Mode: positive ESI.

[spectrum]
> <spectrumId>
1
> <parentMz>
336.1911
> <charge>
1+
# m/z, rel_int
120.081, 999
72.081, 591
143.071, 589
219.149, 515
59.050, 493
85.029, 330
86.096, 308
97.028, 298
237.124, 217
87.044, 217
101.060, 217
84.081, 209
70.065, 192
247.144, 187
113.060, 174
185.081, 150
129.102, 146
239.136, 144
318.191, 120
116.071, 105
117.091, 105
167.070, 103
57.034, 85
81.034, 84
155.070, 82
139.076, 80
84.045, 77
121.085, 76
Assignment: Candidate ion formulas, none certain: C17H26N3O4+, score 0.10. By mass alone: 143.071 C7H11O3+, 120.081 C8H10N+, 97.028 C5H5O2+, 87.044 C4H7O2+, 86.096 C5H12N+, 85.029 C4H5O2+, 72.081 C4H10N+, 59.050 C3H7O+. Possible markers: 120.081 (phenylalanine immonium), 86.096 (leucine or isoleucine immonium). Retention time: 115 s.

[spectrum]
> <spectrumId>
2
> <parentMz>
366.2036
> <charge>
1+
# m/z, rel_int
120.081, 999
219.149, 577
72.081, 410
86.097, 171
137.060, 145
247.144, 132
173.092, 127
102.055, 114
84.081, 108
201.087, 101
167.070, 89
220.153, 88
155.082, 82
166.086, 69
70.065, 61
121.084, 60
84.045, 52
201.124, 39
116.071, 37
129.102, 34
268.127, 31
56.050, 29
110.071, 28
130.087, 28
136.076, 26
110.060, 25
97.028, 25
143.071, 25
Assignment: [M+H]+ of C18H27N3O5; a weak lead is Val-Phe-Thr, CC(C)C(N)C(=O)NC(Cc1ccccc1)C(=O)NC(C(=O)O)C(C)O or something close to it. Likely class: Polypeptides. Retention time: 119 s.
Chance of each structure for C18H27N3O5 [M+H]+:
Val-Phe-Thr, CC(C)C(N)C(=O)NC(Cc1ccccc1)C(=O)NC(C(=O)O)C(C)O (0.67)
something else (0.33)

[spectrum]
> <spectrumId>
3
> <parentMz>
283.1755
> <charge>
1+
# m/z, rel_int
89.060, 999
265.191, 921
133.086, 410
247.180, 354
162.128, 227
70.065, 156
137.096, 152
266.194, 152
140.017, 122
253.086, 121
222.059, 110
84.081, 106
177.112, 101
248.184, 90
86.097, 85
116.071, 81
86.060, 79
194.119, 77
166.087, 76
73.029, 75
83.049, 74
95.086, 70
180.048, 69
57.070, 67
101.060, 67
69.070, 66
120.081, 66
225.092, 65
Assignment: By mass alone: 166.087 C9H12NO2+, 133.086 C6H13O3+, 116.071 C5H10NO2+, 89.060 C4H9O2+, 86.097 C5H12N+, 86.060 C4H8NO+, 84.081 C5H10N+, 70.065 C4H8N+. Possible markers: 133.086 (polyethylene glycol unit), 89.060 (polyethylene glycol unit), 70.065 (proline immonium). Retention time: 118 s.

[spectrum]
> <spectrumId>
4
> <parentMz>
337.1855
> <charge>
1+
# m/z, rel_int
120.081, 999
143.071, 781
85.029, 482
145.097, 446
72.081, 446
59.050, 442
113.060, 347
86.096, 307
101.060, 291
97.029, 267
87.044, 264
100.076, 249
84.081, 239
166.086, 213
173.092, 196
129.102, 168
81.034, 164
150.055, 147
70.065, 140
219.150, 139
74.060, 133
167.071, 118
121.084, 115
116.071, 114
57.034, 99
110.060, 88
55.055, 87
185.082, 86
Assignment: By mass alone: 145.097 C6H13N2O2+, 143.071 C7H11O3+, 120.081 C8H10N+, 113.060 C6H9O2+, 86.096 C5H12N+, 85.029 C4H5O2+, 72.081 C4H10N+, 59.050 C3H7O+. Possible markers: 120.081 (phenylalanine immonium), 86.096 (leucine or isoleucine immonium). Retention time: 111 s.

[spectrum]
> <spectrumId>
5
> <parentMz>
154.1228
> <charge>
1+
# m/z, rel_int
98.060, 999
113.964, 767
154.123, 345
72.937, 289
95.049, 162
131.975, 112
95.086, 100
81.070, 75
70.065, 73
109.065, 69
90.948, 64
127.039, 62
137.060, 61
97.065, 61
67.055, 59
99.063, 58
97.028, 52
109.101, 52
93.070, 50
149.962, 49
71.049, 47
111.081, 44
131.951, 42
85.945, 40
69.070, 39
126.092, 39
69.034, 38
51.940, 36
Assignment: Ion C9H16NO+, likely [M+H]+ of C9H15NO; structure open. Retention time: 120 s.

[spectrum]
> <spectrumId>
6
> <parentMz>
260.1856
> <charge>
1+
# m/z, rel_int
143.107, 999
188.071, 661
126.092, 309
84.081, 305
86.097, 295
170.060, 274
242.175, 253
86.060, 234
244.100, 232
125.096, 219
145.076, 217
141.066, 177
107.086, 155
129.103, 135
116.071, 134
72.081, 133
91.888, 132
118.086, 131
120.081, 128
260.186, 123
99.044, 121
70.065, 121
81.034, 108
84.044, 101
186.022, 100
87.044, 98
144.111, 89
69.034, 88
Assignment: Best ion formula, uncertain: C13H26NO4+. A better scan would help confirm this. Retention time: 111 s.

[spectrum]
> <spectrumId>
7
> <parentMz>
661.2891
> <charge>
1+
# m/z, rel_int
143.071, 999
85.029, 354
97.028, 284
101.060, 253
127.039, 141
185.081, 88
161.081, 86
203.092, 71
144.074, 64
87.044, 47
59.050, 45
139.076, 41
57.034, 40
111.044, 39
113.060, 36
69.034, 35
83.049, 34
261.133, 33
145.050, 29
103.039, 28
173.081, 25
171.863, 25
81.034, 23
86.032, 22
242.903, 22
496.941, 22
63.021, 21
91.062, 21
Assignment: Best ion formula, uncertain: C27H49O18+. Retention time: 115 s.

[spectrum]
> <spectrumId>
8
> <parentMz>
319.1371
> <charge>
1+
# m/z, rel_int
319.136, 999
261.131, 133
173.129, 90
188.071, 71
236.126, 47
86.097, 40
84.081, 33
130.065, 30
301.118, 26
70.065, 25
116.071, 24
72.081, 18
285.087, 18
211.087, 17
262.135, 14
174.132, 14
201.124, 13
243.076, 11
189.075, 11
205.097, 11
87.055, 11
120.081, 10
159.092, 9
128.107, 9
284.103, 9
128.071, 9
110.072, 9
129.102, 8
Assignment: By mass alone: 173.129 C8H17N2O2+, 130.065 C9H8N+, 116.071 C5H10NO2+, 87.055 C3H7N2O+, 86.097 C5H12N+, 84.081 C5H10N+, 72.081 C4H10N+, 70.065 C4H8N+. Possible markers: 130.065 (indole methylene), 86.097 (leucine or isoleucine immonium), 84.081 (lysine or pipecolate immonium). Retention time: 118 s.

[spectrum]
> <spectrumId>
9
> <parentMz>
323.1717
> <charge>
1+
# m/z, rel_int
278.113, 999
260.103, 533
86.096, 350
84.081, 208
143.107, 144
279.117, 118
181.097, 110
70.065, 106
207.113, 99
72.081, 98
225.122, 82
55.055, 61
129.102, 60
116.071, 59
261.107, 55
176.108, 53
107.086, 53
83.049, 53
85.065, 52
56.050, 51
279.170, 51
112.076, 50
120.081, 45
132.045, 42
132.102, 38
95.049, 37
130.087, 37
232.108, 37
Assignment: Ion C15H23N4O4+, likely [M+H]+ of C15H22N4O4; structure open. Retention time: 113 s.

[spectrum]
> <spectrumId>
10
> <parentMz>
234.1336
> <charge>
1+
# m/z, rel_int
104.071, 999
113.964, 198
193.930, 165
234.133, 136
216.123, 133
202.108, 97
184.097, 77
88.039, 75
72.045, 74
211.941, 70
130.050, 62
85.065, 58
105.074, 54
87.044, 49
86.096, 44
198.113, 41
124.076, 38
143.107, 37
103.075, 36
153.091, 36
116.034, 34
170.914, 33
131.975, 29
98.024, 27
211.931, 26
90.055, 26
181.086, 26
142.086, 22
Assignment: [M+H]+ of C10H19NO5; best candidate, uncertain: Methyl pantothenate, COC(=O)CCNC(=O)C(O)C(C)(C)CO. Likely class: Carboxylic acids and derivatives. Retention time: 110 s.
Chance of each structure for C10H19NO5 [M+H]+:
Methyl pantothenate, COC(=O)CCNC(=O)C(O)C(C)(C)CO (0.54)
something else (0.46)

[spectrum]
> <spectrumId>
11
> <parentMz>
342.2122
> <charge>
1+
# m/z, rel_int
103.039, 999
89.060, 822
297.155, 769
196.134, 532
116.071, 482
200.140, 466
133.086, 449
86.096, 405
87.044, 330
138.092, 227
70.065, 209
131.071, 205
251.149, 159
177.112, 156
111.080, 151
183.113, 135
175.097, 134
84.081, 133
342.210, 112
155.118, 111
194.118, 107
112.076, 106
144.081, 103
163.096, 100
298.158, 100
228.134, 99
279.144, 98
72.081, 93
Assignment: Fragments: 103.039 C4H7O3+, 89.060 C4H9O2+. Best ion formula, uncertain: C14H32NO8+. Retention time: 116 s.

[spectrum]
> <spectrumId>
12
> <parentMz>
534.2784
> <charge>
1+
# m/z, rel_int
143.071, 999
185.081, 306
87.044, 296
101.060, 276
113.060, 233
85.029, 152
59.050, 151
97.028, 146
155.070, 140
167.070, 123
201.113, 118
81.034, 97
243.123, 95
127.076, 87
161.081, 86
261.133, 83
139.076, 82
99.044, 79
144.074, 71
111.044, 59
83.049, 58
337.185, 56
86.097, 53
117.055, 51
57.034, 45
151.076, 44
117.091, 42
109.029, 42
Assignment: By mass alone: 155.070 C8H11O3+, 143.071 C7H11O3+, 113.060 C6H9O2+, 101.060 C5H9O2+, 97.028 C5H5O2+, 87.044 C4H7O2+, 85.029 C4H5O2+, 59.050 C3H7O+. Retention time: 114 s.

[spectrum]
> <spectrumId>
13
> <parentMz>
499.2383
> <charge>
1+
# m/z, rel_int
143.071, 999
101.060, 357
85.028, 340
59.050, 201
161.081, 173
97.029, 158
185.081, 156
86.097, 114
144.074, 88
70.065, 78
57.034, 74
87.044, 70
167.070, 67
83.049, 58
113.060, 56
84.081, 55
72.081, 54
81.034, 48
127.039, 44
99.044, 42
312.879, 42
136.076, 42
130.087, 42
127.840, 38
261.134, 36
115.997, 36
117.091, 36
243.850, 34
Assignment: By mass alone: 161.081 C7H13O4+, 143.071 C7H11O3+, 101.060 C5H9O2+, 97.029 C5H5O2+, 86.097 C5H12N+, 85.028 C4H5O2+, 70.065 C4H8N+, 59.050 C3H7O+. Retention time: 114 s.

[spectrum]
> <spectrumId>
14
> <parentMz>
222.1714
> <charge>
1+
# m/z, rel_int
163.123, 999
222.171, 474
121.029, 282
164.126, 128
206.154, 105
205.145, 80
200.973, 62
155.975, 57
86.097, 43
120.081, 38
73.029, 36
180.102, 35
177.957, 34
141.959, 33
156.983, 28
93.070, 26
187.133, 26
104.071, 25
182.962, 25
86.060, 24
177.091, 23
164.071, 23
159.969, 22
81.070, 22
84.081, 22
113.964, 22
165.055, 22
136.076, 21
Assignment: Ion C11H20N5+, likely [M+H]+ of C11H19N5; structure open. Retention time: 113 s.

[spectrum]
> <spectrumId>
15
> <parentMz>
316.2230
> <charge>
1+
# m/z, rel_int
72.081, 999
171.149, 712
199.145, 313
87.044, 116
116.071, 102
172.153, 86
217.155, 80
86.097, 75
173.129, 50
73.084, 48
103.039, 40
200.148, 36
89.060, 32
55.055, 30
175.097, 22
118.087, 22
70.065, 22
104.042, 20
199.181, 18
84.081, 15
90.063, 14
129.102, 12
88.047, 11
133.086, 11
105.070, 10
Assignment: Likely CC(C)C(N)C(=O)NC(C(=O)NC(C(=O)O)C(C)C)C(C)C or a close isomer (C15H29N3O4, [M+H]+). Likely class: Polypeptides. Retention time: 114 s.
Chance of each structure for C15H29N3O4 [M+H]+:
CC(C)C(N)C(=O)NC(C(=O)NC(C(=O)O)C(C)C)C(C)C (0.71)
something else (0.29)

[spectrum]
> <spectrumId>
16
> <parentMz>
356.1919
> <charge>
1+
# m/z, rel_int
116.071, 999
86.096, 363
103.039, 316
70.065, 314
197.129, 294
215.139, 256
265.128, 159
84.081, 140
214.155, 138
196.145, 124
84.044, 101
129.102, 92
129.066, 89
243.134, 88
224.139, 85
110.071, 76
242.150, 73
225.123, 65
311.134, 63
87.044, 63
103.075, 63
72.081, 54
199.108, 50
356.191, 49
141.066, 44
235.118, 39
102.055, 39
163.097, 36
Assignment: Ion formula C14H30NO9+; adduct and structure open. Likely class: Carboxylic acids and derivatives. A better scan would help confirm this. Retention time: 121 s.

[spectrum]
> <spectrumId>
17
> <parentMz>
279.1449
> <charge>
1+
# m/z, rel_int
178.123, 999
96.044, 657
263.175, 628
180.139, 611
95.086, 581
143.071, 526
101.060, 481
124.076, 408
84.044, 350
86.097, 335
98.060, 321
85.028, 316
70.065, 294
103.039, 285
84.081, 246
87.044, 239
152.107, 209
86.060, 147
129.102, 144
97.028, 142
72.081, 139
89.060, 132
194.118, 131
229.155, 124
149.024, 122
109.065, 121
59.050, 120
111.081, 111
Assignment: By mass alone: 143.071 C7H11O3+, 124.076 C7H10NO+, 101.060 C5H9O2+, 98.060 C5H8NO+, 96.044 C5H6NO+, 95.086 C7H11+, 86.097 C5H12N+, 84.044 C4H6NO+. Possible markers: 86.097 (leucine or isoleucine immonium), 84.044 (glutamate or glutamine fragment). Retention time: 119 s.

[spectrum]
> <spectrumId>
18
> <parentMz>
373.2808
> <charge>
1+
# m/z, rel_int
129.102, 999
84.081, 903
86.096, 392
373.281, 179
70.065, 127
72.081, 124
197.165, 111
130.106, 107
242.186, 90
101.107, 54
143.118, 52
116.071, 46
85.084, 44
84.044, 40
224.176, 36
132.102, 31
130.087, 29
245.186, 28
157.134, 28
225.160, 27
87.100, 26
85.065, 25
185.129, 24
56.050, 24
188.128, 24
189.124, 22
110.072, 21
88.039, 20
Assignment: Assigned ions: 129.102 C6H13N2O+, 86.096 C5H12N+, 84.081 C5H10N+, 70.065 C4H8N+. [M+H]+ of C18H36N4O4; a weak lead is Lys-Ile-Leu, CCC(C)C(NC(=O)C(N)CCCCN)C(=O)NC(CC(C)C)C(=O)O or something close to it. Likely class: Polypeptides. Retention time: 113 s.

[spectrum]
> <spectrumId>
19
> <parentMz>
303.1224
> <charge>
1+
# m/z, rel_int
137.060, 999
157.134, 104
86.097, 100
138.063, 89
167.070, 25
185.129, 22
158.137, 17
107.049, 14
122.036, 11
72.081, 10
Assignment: By mass alone: 157.134 C8H17N2O+, 137.060 C8H9O2+, 86.097 C5H12N+. Retention time: 122 s.

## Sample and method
Sample origin: Homo sapiens
Instrument: Q Exactive
Study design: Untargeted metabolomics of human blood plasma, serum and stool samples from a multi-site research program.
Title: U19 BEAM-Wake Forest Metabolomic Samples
